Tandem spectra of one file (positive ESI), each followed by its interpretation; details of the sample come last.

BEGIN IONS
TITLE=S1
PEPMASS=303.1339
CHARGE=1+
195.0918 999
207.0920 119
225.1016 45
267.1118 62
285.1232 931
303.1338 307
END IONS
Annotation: [M+H]+ of C16H18N2O4; best candidate, uncertain: Aspergillspin B, OCC(O)C(O)CC(O)c1nccc2c1[nH]c1ccccc12. Class: Harmala alkaloids. Estimated probability 0.61. RT = 48 s.
Possible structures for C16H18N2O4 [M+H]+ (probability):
  Aspergillspin B, OCC(O)C(O)CC(O)c1nccc2c1[nH]c1ccccc12, p=61%
  none of these, p=39%
Peak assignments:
  195.0918 = C13H11N2+ (loss of C3H8O4)
  207.0920 = C14H11N2+ (loss of C2H8O4)
  285.1232 = C16H17N2O3+ (loss of H2O)
  303.1338 = precursor

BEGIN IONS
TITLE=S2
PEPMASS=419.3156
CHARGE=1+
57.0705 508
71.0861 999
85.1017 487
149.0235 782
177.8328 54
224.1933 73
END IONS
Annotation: Ion C26H43O4+, likely [M+H]+ of C26H42O4; structure open. Class: Benzene and substituted derivatives. Estimated probability 0.97. RT = 49 s.
Possible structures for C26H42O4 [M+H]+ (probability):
  Diisononyl phthalate, CC(C)CCCCCCOC(=O)c1ccccc1C(=O)OCCCCCCC(C)C, p=30%
  Bis(3,5,5-trimethylhexyl) phthalate, CC(CCOC(=O)c1ccccc1C(=O)OCCC(C)CC(C)(C)C)CC(C)(C)C, p=5%
  bis(2,4-dimethylheptyl) benzene-1,2-dicarboxylate, CCCC(C)CC(C)COC(=O)c1ccccc1C(=O)OCC(C)CC(C)CCC, p=3%
  none of these, p=62%
Peak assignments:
  57.0705 = C4H9+
  71.0861 = C5H11+
  85.1017 = C6H13+
  149.0235 = C8H5O3+

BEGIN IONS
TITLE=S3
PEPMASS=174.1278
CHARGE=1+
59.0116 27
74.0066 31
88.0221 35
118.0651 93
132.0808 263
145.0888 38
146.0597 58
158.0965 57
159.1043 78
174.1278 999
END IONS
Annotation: Likely 2,2,4-Trimethyl-1,2-dihydroquinoline, CC1=CC(C)(C)Nc2ccccc21 (C12H15N, [M+H]+). Estimated probability 0.74. RT = 49 s.
Possible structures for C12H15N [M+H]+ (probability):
  2,2,4-Trimethyl-1,2-dihydroquinoline, CC1=CC(C)(C)Nc2ccccc21, p=74%
  none of these, p=26%
Peak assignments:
  118.0651 = C8H8N+ (loss of C4H8)
  132.0808 = C9H10N+ (loss of C3H6)
  145.0888 = C10H11N+•
  158.0965 = C11H12N+ (loss of CH4)
  159.1043 = C11H13N+•
  174.1278 = precursor

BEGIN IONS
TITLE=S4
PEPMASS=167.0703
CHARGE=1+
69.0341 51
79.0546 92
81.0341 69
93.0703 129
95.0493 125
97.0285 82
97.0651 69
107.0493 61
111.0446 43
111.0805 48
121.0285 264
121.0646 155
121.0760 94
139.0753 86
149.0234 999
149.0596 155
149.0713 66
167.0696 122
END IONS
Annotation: Composition C9H11O3+; not identified further. RT = 50 s

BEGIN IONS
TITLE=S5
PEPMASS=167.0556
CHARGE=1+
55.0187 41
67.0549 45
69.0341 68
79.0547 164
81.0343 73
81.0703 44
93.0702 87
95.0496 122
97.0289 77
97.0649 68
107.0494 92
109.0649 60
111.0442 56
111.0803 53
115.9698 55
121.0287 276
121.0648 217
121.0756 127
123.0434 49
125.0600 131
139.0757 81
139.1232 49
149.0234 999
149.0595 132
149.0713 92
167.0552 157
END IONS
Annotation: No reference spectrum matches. Formula: undetermined. Small ions: 97.0649 C6H9O+. RT = 50 s

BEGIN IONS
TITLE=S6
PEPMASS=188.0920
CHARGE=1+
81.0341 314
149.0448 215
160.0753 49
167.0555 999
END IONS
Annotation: Reads as siloxane background ion. Estimated probability 0.95. RT = 52 s

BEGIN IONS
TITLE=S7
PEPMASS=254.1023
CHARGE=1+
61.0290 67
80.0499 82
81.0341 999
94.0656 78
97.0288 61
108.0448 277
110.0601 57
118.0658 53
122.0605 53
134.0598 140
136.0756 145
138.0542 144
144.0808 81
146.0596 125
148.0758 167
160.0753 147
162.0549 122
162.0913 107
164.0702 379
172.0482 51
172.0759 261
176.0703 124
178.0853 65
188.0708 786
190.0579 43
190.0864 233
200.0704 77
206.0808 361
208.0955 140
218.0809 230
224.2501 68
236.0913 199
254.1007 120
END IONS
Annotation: Ion C12H16NO5+, likely [M+H]+ of C12H15NO5; structure open. Estimated probability 0.71. RT = 54 s.
Possible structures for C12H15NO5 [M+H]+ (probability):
  O=Cc1ccc2n1CC1(CC(O)C(CO)O1)OC2, p=27%
  O=Cc1ccc2n1CC1(CC(O)C(O)CO1)OC2, p=15%
  O=Cc1ccc2n1CC1(CC2)OC(O)C(CO)O1, p=5%
  none of these, p=53%
Peak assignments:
  61.0290 = C2H5O2+ (loss of C10H11NO3)
  80.0499 = C5H6N+ (loss of C7H10O5)
  81.0341 = C5H5O+ (loss of C7H11NO4)
  94.0656 = C6H8N+ (loss of C6H8O5)
  97.0288 = C5H5O2+ (loss of C7H11NO3)
  108.0448 = C6H6NO+ (loss of C6H10O4)
  110.0601 = C6H8NO+ (loss of C6H8O4)
  118.0658 = C8H8N+ (loss of C4H8O5)
  122.0605 = C7H8NO+ (loss of C5H8O4)
  134.0598 = C8H8NO+ (loss of C4H8O4)
  136.0756 = C8H10NO+ (loss of C4H6O4)
  144.0808 = C10H10N+ (loss of C2H6O5)
  146.0596 = C9H8NO+ (loss of C3H8O4)
  148.0758 = C9H10NO+ (loss of C3H6O4)
  160.0753 = C10H10NO+ (loss of C2H6O4)
  162.0549 = C9H8NO2+ (loss of C3H8O3)
  162.0913 = C10H12NO+ (loss of C2H4O4)
  164.0702 = C9H10NO2+ (loss of C3H6O3)
  172.0759 = C11H10NO+ (loss of CH6O4)
  176.0703 = C10H10NO2+ (loss of C2H6O3)
  188.0708 = C11H10NO2+ (loss of CH6O3)
  190.0864 = C11H12NO2+ (loss of CH2O2 + H2O)
  200.0704 = C12H10NO2+ (loss of 3 H2O)
  206.0808 = C11H12NO3+ (loss of CH4O2)
  218.0809 = C12H12NO3+ (loss of 2 H2O)
  236.0913 = C12H14NO4+ (loss of H2O)
  254.1007 = precursor

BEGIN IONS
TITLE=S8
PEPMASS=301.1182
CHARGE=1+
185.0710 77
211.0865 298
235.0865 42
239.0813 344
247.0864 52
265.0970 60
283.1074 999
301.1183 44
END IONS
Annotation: [M+H]+ of C16H16N2O4; best candidate, uncertain: 3,4,5-trihydroxy-1-(9H-pyrido[3,4-b]indol-1-yl)pentan-1-one, O=C(CC(O)C(O)CO)c1nccc2c1[nH]c1ccccc12. Class: Harmala alkaloids. Estimated probability 0.64. RT = 54 s.
Possible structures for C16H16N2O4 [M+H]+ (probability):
  3,4,5-trihydroxy-1-(9H-pyrido[3,4-b]indol-1-yl)pentan-1-one, O=C(CC(O)C(O)CO)c1nccc2c1[nH]c1ccccc12, p=64%
  3,4,5-trihydroxy-2-(9H-pyrido[3,4-b]indol-1-yl)pentanal, O=CC(c1nccc2c1[nH]c1ccccc12)C(O)C(O)CO, p=3%
  none of these, p=33%
Peak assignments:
  185.0710 = C11H9N2O+ (loss of C5H8O3)
  211.0865 = C13H11N2O+ (loss of C3H6O3)
  235.0865 = C15H11N2O+ (loss of CH6O3)
  239.0813 = C14H11N2O2+ (loss of C2H6O2)
  247.0864 = C16H11N2O+ (loss of 3 H2O)
  265.0970 = C16H13N2O2+ (loss of 2 H2O)
  283.1074 = C16H15N2O3+ (loss of H2O)
  301.1183 = precursor

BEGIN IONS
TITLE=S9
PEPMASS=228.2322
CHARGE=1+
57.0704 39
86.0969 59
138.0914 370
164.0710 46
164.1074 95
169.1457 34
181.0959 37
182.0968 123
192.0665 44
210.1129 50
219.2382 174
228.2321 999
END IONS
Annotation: Tentative composition C14H30NO+. A better scan would help confirm this. RT = 58 s

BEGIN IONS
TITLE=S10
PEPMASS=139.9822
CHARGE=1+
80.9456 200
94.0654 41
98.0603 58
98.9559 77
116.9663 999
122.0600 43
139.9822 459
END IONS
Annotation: Reads as inorganic or metal-containing ion. Estimated probability 0.80. RT = 59 s

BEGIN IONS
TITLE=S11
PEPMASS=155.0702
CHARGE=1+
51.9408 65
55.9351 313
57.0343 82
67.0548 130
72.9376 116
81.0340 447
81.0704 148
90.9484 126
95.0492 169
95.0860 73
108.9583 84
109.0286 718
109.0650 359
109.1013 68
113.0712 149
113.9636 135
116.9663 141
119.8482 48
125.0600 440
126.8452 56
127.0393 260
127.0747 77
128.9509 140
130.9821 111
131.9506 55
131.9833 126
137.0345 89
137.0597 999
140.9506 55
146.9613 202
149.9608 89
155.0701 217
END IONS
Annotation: Ion C8H11O3+, likely [M+H]+ of C8H10O3; structure open. Estimated probability 0.87. RT = 59 s.
Peak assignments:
  57.0343 = C3H5O+ (loss of C5H6O2)
  67.0548 = C5H7+ (loss of C3H4O3)
  81.0340 = C5H5O+ (loss of C3H6O2)
  81.0704 = C6H9+ (loss of C2H2O3)
  95.0492 = C6H7O+ (loss of C2H4O2)
  109.0286 = C6H5O2+ (loss of C2H6O)
  109.0650 = C7H9O+ (loss of CH2O2)
  125.0600 = C7H9O2+ (loss of CH2O)
  127.0393 = C6H7O3+ (loss of C2H4)
  127.0747 = C7H11O2+ (loss of CO)
  137.0597 = C8H9O2+ (loss of H2O)
  155.0701 = precursor

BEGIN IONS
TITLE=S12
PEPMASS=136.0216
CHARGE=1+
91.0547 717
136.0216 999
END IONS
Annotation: Tentative composition C7H6NS+. RT = 59 s

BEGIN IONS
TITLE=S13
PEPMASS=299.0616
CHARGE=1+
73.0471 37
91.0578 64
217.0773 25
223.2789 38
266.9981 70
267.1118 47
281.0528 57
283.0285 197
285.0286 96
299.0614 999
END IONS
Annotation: Reads as metal adduct ion. Estimated probability 0.52. RT = 63 s

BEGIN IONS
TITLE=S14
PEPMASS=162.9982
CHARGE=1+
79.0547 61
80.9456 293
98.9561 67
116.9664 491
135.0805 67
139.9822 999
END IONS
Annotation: Reads as inorganic or metal-containing ion. Estimated probability 0.80. RT = 66 s

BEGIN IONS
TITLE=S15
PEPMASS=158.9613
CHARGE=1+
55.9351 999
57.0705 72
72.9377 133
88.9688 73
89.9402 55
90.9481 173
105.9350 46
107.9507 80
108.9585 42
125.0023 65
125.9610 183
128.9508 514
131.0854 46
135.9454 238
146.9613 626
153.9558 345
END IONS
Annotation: Reads as inorganic or metal-containing ion. Estimated probability 0.80. RT = 67 s

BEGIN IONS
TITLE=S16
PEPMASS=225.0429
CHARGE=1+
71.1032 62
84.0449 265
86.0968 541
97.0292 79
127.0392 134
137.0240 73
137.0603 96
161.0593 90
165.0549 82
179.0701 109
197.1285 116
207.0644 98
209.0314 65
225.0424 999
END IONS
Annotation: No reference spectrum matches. Formula: undetermined. Small ions: 137.0603 C8H9O2+, 84.0449 C4H6NO+. RT = 69 s

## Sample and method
The study covers: Botrytis cinerea, Bacillus subtilis
Acquired on: Q Exactive HF
Sample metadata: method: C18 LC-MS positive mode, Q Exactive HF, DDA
Project: Botrytis-Bacillus - Interaction
Keywords: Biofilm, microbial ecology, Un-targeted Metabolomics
